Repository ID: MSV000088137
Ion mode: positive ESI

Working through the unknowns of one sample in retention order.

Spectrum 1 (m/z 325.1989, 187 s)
(59.0495,0.195) C3H7O+;(85.0648,0.040) C5H9O+;(95.0855,0.037) C7H11+;(97.0648,0.046) C6H9O+;(99.0439,0.052) C5H7O2+;(107.0855,0.034) C8H11+;(108.0807,0.036);(109.0648,0.042) C7H9O+;(117.0909,0.040) C6H13O2+;(123.0804,0.059) C8H11O+;(125.0962,0.064) C8H13O+;(133.0651,0.040) C9H9O+;(137.0599,0.091) C8H9O2+;(149.0959,0.034) C10H13O+;(163.0754,0.060) C10H11O2+;(163.1119,0.035) C11H15O+;(167.1067,0.033) C10H15O2+;(168.1017,0.045);(169.1053,0.049);(181.1054,0.039);(291.1953,0.048);(325.1983,1.000) C16H30NaO5+ precursor
Tentative composition C16H30NaO5+. Another ion of the same compound would help confirm this. (p = 0.64)

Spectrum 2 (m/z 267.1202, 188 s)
(69.0338,0.115) C4H5O+;(95.0855,0.048) C7H11+;(99.0440,0.186) C5H7O2+;(101.0597,0.045) C5H9O2+;(107.0855,0.067) C8H11+;(119.0857,0.050) C9H11+;(123.0805,0.084) C8H11O+;(125.0598,0.077) C7H9O2+;(125.0962,0.053) C8H13O+;(131.0857,0.051) C10H11+;(145.1013,0.047) C11H13+;(149.0961,0.090) C10H13O+;(167.1068,0.043) C10H15O2+;(181.1221,0.049) C11H17O2+ (loss of CH3NaO3);(189.1275,0.082);(191.1068,0.079) C12H15O2+ (loss of H5NaO3);(207.1381,0.071);(209.1172,0.231) C12H17O3+ (loss of H3NaO2);(231.1379,0.057);(249.1120,0.076);(249.1483,0.139);(267.1200,1.000) C12H20NaO5+ precursor
Ion C12H20NaO5+, likely [M+Na]+ of C12H20O5; structure open. (p = 0.85)

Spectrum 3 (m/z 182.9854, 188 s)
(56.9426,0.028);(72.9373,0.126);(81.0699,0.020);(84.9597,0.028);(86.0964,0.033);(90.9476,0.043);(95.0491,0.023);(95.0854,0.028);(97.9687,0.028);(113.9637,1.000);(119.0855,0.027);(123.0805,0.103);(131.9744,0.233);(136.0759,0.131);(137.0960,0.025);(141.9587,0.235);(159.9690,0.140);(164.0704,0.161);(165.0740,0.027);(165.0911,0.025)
Reads as inorganic or metal-containing ion. (p = 0.80)

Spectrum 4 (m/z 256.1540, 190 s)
(74.0966,0.208);(81.0700,0.188) C6H9+;(95.0854,0.528) C7H11+;(97.0648,0.136) C6H9O+;(101.0598,0.167) C5H9O2+;(105.0336,0.207) C7H5O+;(109.1013,0.210) C8H13+;(111.0805,0.170) C7H11O+;(121.1014,0.232) C9H13+;(123.0807,0.177) C8H11O+;(137.0962,0.181) C9H13O+;(141.0912,0.181) C8H13O2+;(149.0598,1.000);(150.0634,0.159);(161.0961,0.159) C11H13O+ (loss of C2H9NO3);(179.1070,0.167) C11H15O2+ (loss of C2H7NO2);(183.1016,0.457) C10H15O3+ (loss of C3H7NO);(221.1170,0.206) C13H17O3+ (loss of H2O + NH3);(223.1324,0.265);(237.1849,0.217);(239.1278,0.352) C13H19O4+ (loss of NH3);(241.1434,0.161)
Ion formula C13H22NO4+; adduct and structure open. Likely class: Benzene and substituted derivatives. (p = 0.99)

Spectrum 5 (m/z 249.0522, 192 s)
(67.0545,0.365) C5H7+;(81.0699,0.806) C6H9+;(93.0699,0.617) C7H9+;(95.0493,0.422) C6H7O+;(95.0855,1.000) C7H11+;(99.0440,0.592) C5H7O2+;(105.0699,0.444) C8H9+;(107.0854,0.463) C8H11+;(109.0649,0.617) C7H9O+;(111.0807,0.472) C7H11O+;(123.0806,0.391) C8H11O+;(124.0871,0.527);(131.0858,0.479) C10H11+;(133.1011,0.548);(135.0806,0.689) C9H11O+;(145.1012,0.755);(149.0960,0.402) C10H13O+ (loss of CHKO3);(159.0803,0.854) C11H11O+ (loss of H3KO3);(187.0753,0.894);(189.0905,0.514);(231.1375,0.564);(232.1688,0.472)
Tentative composition C11H14KO4+. A better scan would help confirm this. (p = 0.76)

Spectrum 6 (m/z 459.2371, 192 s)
(71.0494,0.345) C4H7O+;(93.0699,0.087) C7H9+;(95.0856,0.063) C7H11+;(99.0440,1.000) C5H7O2+;(103.0392,0.077) C4H7O3+;(107.0856,0.095) C8H11+;(119.0859,0.083) C9H11+;(133.1017,0.066) C10H13+;(135.0805,0.096) C9H11O+;(139.0758,0.073) C8H11O2+;(143.0858,0.085) C11H11+;(149.0965,0.059) C10H13O+;(157.1011,0.181) C12H13+;(159.1167,0.094) C12H15+;(171.1167,0.150) C13H15+;(183.1175,0.061) C14H15+;(197.1329,0.084) C15H17+;(199.1483,0.142) C15H19+;(201.1279,0.072) C14H17O+;(213.1637,0.091) C16H21+;(239.1431,0.088) C17H19O+;(247.1332,0.080) C15H19O3+
Tentative composition C26H35O7+. (p = 0.77)

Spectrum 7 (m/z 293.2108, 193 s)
(81.0699,0.304) C6H9+;(93.0699,0.406) C7H9+;(95.0855,0.429) C7H11+;(99.0440,1.000) C5H7O2+;(105.0699,0.352) C8H9+;(107.0855,0.472) C8H11+;(109.0649,0.331) C7H9O+;(109.1012,0.477) C8H13+;(119.0857,0.314) C9H11+;(123.0805,0.805) C8H11O+;(125.0963,0.355) C8H13O+;(133.1013,0.354) C10H13+;(135.0805,0.354) C9H11O+;(147.1169,0.413) C11H15+;(149.0961,0.334) C10H13O+;(153.0910,0.487) C9H13O2+;(159.1168,0.327) C12H15+;(175.1482,0.308) C13H19+;(197.0124,0.686);(211.1330,0.338) C12H19O3+ (loss of C6H10);(267.0538,0.500);(275.2006,0.295) C18H27O2+ (loss of H2O)
Ion C18H29O3+, likely [M+H]+ of C18H28O3; structure open. (p = 0.89)

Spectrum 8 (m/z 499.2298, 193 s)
(52.9773,0.013);(58.0501,0.015);(66.9731,0.017);(73.0286,0.029) C3H5O2+;(73.0648,0.021) C4H9O+;(82.0439,0.016);(86.0964,0.020);(87.0441,0.097) C4H7O2+;(89.0596,0.464) C4H9O2+;(90.0630,0.037);(91.8874,0.023);(101.0597,0.023) C5H9O2+;(131.0704,0.039) C6H11O3+;(133.0860,0.218) C6H13O3+;(177.1123,0.038) C8H17O4+;(179.8786,0.017);(228.9343,0.017);(248.7200,0.020);(285.7355,0.022);(375.7695,0.020);(460.6791,0.022);(499.2299,1.000) C26H36NaO8+ precursor
Tentative composition C26H36NaO8+. (p = 0.51)

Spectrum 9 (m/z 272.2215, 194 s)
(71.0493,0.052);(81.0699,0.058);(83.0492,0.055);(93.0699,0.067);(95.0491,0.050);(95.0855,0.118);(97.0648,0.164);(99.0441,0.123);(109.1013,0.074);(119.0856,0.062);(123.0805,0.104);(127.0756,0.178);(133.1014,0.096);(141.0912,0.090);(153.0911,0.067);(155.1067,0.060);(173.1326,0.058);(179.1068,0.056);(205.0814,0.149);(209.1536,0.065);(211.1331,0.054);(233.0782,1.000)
Tentative composition C15H30NO3+. A better scan would help confirm this. Much of the strong signal is not assigned to this ion.

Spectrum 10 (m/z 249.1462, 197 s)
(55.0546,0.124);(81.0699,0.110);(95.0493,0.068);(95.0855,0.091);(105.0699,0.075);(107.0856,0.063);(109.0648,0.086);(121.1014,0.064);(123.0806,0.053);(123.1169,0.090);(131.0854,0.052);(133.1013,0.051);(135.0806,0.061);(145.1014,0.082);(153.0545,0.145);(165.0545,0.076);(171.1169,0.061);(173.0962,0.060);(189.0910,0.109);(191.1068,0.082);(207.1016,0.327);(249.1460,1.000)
Low-mass fragments fit 123.1169 C9H15+, 123.0806 C8H11O+, 121.1014 C9H13+, 109.0648 C7H9O+, 107.0856 C8H11+, 95.0855 C7H11+, 95.0493 C6H7O+, 81.0699 C6H9+, 55.0546 C4H7+. Formula: undetermined. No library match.

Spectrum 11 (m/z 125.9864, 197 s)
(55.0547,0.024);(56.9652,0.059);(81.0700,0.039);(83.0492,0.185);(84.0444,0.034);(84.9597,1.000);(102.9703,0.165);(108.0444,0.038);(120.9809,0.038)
Likely calcium adduct ion: CaC3H4NO2+. (p = 0.65)

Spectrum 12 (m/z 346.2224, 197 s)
(59.0495,0.652) C3H7O+;(60.0447,0.367);(71.0493,0.356) C4H7O+;(81.0699,0.227) C6H9+;(95.0854,0.276) C7H11+;(97.1012,0.253) C7H13+;(99.0440,0.341) C5H7O2+;(107.0855,0.710) C8H11+;(123.0805,0.362) C8H11O+;(125.0598,0.259) C7H9O2+;(125.0962,1.000) C8H13O+;(127.1121,0.305) C8H15O+;(143.1068,0.746) C8H15O2+;(155.1064,0.253) C9H15O2+;(211.1329,0.260) C12H19O3+;(225.1125,0.276);(275.2002,0.529);(293.1748,0.249) C17H25O4+ (loss of 2 H2O + NH3);(293.2106,0.469);(295.0963,0.627);(311.1846,0.329) C17H27O5+ (loss of H2O + NH3);(311.2210,0.306)
Tentative composition C17H32NO6+. (p = 0.88)

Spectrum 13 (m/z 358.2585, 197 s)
(71.0493,0.154) C4H7O+;(81.0699,0.152) C6H9+;(95.0854,0.205) C7H11+;(97.0647,0.156) C6H9O+;(99.0440,1.000) C5H7O2+;(107.0856,0.203) C8H11+;(109.0648,0.236) C7H9O+;(109.1012,0.191) C8H13+;(123.0805,0.240) C8H11O+;(125.0962,0.171) C8H13O+;(132.1022,0.197) C6H14NO2+;(133.1013,0.176) C10H13+;(135.0807,0.189) C9H11O+;(143.1067,0.214) C8H15O2+;(143.1179,0.585);(153.0912,0.227) C9H13O2+;(157.0859,0.260) C8H13O3+;(167.1065,0.157) C10H15O2+;(167.1428,0.157) C11H19O+;(189.1230,0.412);(199.1079,0.155);(307.1900,0.181)
Tentative composition C19H36NO5+. A better scan would help confirm this. (p = 0.79)

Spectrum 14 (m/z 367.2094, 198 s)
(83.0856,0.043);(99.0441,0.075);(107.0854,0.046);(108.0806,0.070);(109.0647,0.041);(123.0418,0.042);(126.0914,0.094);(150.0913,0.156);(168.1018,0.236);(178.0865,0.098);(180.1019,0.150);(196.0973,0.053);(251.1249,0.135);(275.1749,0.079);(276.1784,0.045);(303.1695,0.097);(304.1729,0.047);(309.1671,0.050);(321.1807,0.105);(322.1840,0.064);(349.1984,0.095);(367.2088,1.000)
Tentative composition C18H32NaO6+.

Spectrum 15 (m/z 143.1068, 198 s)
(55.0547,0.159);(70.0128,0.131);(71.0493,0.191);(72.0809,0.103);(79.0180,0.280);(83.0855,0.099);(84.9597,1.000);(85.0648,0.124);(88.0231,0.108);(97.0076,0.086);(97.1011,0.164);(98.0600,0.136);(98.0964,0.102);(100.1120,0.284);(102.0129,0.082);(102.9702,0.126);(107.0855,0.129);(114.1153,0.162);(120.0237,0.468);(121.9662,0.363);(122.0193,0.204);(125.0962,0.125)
Tentative composition C8H15O2+. Much of the strong signal is not assigned to this ion.

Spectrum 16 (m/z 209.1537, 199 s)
(71.0493,0.101) C4H7O+;(81.0699,0.077) C6H9+;(83.0492,0.094) C5H7O+;(93.0698,0.178) C7H9+;(99.0440,0.379) C5H7O2+;(99.0804,0.323) C6H11O+;(105.0335,0.503) C7H5O+;(105.0699,0.062) C8H9+;(107.0855,0.080) C8H11+;(109.0648,0.127) C7H9O+;(109.1012,0.340) C8H13+;(111.0804,0.098) C7H11O+ (loss of C6H10O);(127.0755,0.124) C7H11O2+ (loss of C6H10);(133.1013,0.197) C10H13+ (loss of C3H8O2);(135.0805,0.065) C9H11O+ (loss of C4H10O);(145.1013,0.078) C11H13+ (loss of C2H8O2);(149.0597,1.000);(151.1117,0.098) C10H15O+ (loss of C3H6O);(153.0910,0.292) C9H13O2+ (loss of C4H8);(163.1115,0.065) C11H15O+ (loss of C2H6O);(173.1325,0.072) C13H17+ (loss of 2 H2O);(191.1067,0.086)
Ion C13H21O2+, likely [M+H]+ of C13H20O2; structure open. (p = 0.88)

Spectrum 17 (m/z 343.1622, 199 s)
(59.0495,0.047) C3H7O+;(81.0699,0.058) C6H9+;(95.0490,0.070) C6H7O+;(97.0647,0.050) C6H9O+;(99.0439,0.089) C5H7O2+;(107.0854,0.042) C8H11+;(109.0648,0.084) C7H9O+;(109.1014,0.043) C8H13+;(121.1012,0.044) C9H13+;(123.0804,0.055) C8H11O+;(125.0598,0.042) C7H9O2+;(125.0964,0.084) C8H13O+;(127.0754,0.145) C7H11O2+;(135.0804,0.044) C9H11O+;(145.1011,0.048) C11H13+;(149.0960,0.041) C10H13O+;(202.0840,0.089) C10H13NNaO2+;(263.1279,0.060) C15H19O4+ (loss of C2H5N2Na);(273.1857,0.042);(291.1949,0.118);(309.1694,0.056);(343.1625,1.000) C17H24N2NaO4+ precursor
Tentative composition C17H24N2NaO4+. (p = 0.51).
Chance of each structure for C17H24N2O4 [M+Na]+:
COC(=O)C(Cc1ccccc1)NC(=O)C(CC(C)C)NC=O: 0.18
none of these: 0.82

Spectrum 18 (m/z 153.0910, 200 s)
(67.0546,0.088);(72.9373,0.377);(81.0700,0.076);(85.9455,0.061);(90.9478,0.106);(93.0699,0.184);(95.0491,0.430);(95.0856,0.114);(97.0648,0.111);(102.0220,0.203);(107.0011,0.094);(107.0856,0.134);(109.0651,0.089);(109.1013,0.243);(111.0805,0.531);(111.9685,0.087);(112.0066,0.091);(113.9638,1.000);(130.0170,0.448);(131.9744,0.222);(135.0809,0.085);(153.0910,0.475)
Ion C9H13O2+, likely [M+H]+ of C9H12O2; structure open.

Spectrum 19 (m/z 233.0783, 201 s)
(83.0857,0.066) C6H11+;(91.0542,0.060) C7H7+;(91.8888,0.160);(97.0648,0.250) C6H9O+;(98.0683,0.071);(99.0441,0.112) C5H7O2+;(105.0701,0.082) C8H9+;(109.1009,0.063) C8H13+;(119.0856,0.082) C9H11+;(121.1014,0.068) C9H13+;(123.0804,0.134) C8H11O+;(125.0965,0.066) C8H13O+;(131.0858,0.060) C10H11+;(133.1013,0.154);(137.0962,0.076) C9H13O+ (loss of C2HNaO3);(145.1014,0.099);(155.0699,0.071) C8H11O3+ (loss of C3H3NaO);(157.1011,0.081);(159.1171,0.064);(175.1119,0.099);(215.1279,0.095);(233.0783,1.000) C11H14NaO4+ precursor
Ion C11H14NaO4+, likely [M+Na]+ of C11H14O4; structure open. A better scan would help confirm this. (p = 0.90)

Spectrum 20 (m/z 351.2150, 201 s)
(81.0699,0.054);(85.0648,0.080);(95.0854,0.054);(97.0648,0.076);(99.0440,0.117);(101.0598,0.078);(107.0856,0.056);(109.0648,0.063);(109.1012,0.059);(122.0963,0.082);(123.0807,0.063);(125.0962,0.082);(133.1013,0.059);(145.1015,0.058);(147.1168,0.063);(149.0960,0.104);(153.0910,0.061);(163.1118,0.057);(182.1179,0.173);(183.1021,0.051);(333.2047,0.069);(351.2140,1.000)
Precursor loses H2O to 333.2047. Low-mass fragments fit 163.1118 C11H15O+, 153.0910 C9H13O2+, 149.0960 C10H13O+, 147.1168 C11H15+, 145.1015 C11H13+, 133.1013 C10H13+, 125.0962 C8H13O+, 123.0807 C8H11O+, 122.0963 C8H12N+, 109.1012 C8H13+, 109.0648 C7H9O+, 107.0856 C8H11+, 101.0598 C5H9O2+, 99.0440 C5H7O2+, 97.0648 C6H9O+, 95.0854 C7H11+, 85.0648 C5H9O+, 81.0699 C6H9+. Formula: undetermined. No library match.

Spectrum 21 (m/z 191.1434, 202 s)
(69.0701,0.153) C5H9+;(91.0542,0.114) C7H7+;(91.8875,0.130);(93.0699,0.236) C7H9+ (loss of C6H10O);(105.0698,0.289) C8H9+ (loss of C5H10O);(107.0856,0.201) C8H11+ (loss of C5H8O);(109.0649,0.186) C7H9O+ (loss of C6H10);(110.0088,0.231);(119.0856,0.164) C9H11+ (loss of C4H8O);(121.1015,0.170) C9H13+ (loss of C4H6O);(128.0194,1.000);(131.0858,0.243) C10H11+ (loss of C3H8O);(133.1013,0.727) C10H13+ (loss of C3H6O);(134.1045,0.135);(135.0807,0.235) C9H11O+ (loss of C4H8);(139.9825,0.168);(145.1013,0.242) C11H13+ (loss of C2H6O);(147.1172,0.288) C11H15+ (loss of C2H4O);(149.0963,0.120) C10H13O+ (loss of C3H6);(167.9772,0.276);(173.1326,0.346) C13H17+ (loss of H2O);(191.1432,0.228) C13H19O+ precursor
Ion formula C13H19O+; adduct and structure open. (p = 0.99)

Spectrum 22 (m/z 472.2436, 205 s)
(124.0759,0.044) C7H10NO+;(166.0862,0.021);(168.0654,0.053) C8H10NO3+;(180.1020,1.000) C10H14NO2+;(181.1053,0.103);(303.1700,0.194) C17H23N2O3+;(304.1744,0.031);(347.1601,0.237) C18H23N2O5+;(348.1635,0.052)
Tentative composition C25H34N3O6+. A better scan would help confirm this. (p = 0.79)
